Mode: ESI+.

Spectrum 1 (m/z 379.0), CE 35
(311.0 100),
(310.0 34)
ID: Likely inorganic or metal-containing ion. A better scan would help confirm this. (p = 0.78). tR 972 s.

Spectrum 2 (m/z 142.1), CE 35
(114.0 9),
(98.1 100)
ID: Tentative composition C6H12N3O+. A better scan would help confirm this. (p = 0.70). tR 973 s.

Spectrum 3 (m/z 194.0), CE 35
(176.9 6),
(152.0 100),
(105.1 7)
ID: Likely inorganic or metal-containing ion. (p = 0.65). tR 975 s.

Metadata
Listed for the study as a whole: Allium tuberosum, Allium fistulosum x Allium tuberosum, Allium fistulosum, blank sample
MS platform: LTQ-FT (Thermo Fisher Scientific)
This injection: tissue: leaf; organism: Allium fistulosum x Allium tuberosum; cultivar: Nakamidori
Dataset: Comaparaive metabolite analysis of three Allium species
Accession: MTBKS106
